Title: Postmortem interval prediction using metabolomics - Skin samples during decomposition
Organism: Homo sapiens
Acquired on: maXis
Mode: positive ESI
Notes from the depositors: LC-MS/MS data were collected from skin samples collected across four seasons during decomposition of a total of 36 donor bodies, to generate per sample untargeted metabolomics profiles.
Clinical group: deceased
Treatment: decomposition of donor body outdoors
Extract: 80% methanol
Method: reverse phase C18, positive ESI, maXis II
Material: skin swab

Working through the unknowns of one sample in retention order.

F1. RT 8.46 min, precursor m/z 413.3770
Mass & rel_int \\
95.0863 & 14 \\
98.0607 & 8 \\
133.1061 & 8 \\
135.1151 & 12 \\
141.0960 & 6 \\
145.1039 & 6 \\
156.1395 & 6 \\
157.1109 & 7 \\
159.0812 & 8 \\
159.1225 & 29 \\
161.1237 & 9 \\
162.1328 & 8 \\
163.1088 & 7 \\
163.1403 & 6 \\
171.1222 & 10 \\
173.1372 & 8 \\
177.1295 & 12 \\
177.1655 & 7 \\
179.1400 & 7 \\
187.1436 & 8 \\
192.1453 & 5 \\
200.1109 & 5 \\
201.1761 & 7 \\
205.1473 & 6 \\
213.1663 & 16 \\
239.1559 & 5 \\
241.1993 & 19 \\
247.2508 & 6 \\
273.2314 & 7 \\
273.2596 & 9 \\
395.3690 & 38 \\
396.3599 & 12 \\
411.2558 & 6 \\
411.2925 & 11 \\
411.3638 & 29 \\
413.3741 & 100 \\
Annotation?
Ion formula probably C29H49O+.

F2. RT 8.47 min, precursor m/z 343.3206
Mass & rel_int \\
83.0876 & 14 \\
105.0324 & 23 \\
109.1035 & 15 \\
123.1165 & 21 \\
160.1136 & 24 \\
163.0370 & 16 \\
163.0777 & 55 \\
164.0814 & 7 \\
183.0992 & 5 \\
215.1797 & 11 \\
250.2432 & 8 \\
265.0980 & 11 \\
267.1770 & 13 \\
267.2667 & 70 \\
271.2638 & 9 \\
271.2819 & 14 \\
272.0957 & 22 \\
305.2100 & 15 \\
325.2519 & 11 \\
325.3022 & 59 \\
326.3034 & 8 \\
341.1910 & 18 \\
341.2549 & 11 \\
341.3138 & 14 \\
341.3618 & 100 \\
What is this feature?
Composition C21H43O3+; not identified further. This scan alone may not settle the call. Much of the strong signal is not assigned to this ion.

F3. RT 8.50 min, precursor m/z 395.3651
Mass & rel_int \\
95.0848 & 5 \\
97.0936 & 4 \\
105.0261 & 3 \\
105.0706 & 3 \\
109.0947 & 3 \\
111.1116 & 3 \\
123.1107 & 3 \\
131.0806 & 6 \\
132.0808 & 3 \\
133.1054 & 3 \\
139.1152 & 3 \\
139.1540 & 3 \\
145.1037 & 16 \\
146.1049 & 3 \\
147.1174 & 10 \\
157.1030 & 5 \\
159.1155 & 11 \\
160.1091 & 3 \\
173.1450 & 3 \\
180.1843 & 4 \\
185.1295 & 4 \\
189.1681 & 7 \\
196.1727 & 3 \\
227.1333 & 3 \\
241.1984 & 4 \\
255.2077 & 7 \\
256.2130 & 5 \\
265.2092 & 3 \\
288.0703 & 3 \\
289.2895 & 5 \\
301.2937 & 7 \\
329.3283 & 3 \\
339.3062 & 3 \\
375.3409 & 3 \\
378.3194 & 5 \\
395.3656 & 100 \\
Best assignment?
Ion formula probably C29H47+. This scan alone may not settle the call.

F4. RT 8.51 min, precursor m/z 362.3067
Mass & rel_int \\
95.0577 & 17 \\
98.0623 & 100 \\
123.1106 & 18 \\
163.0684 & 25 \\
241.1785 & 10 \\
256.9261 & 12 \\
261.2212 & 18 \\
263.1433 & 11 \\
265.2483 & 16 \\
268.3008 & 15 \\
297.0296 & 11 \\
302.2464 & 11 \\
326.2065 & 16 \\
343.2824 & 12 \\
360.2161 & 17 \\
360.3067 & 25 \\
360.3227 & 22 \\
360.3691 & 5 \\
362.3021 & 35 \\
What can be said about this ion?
Ion formula probably C23H40NO2+. This scan alone may not settle the call. Much of the strong signal is not assigned to this ion.

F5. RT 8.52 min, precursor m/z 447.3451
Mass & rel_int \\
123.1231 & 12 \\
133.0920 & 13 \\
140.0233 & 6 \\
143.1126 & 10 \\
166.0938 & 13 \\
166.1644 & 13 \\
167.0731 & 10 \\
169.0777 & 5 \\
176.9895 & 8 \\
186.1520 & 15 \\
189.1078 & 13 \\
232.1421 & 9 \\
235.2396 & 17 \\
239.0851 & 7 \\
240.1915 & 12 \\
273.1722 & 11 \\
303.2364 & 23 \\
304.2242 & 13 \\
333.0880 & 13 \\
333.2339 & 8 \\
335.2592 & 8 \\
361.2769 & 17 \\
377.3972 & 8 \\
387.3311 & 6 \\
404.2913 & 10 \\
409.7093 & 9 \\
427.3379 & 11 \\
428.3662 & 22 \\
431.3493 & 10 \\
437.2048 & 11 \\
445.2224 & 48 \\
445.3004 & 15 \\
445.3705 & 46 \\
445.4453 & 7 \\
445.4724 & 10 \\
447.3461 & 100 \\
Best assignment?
Ion formula probably C26H48NaO4+. This ion alone may not settle the call. Much of the strong signal is not assigned to this ion.

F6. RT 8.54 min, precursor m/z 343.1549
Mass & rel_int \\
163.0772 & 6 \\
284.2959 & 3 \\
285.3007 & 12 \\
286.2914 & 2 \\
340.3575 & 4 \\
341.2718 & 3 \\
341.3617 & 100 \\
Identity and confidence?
Ion formula probably C20H23O5+. This scan alone may not settle the call. Much of the strong signal is not assigned to this ion.

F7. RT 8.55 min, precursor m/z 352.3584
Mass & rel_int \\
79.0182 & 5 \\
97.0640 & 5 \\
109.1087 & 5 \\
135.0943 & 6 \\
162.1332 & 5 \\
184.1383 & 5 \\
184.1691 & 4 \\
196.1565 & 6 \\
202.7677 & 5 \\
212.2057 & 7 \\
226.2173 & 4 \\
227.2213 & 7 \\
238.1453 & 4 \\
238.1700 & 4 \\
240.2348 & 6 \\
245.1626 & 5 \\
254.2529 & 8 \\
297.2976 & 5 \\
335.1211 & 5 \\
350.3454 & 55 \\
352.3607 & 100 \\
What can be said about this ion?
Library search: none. Formula candidates: C23H46NO+ 0.31.

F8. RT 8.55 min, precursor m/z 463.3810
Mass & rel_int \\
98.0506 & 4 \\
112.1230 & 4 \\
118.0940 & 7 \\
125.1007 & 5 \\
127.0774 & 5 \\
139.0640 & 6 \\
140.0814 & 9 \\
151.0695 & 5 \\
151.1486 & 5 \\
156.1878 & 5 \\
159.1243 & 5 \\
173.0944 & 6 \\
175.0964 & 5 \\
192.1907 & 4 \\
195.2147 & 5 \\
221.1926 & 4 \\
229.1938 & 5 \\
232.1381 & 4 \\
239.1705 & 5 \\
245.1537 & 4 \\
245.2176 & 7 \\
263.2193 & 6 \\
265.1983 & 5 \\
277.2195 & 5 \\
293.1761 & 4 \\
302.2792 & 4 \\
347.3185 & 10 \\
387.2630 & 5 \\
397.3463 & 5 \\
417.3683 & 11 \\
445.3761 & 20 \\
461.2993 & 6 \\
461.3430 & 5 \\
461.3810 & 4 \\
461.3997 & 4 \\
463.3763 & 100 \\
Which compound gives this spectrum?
Ion formula probably C29H51O4+. This scan alone may not settle the call.
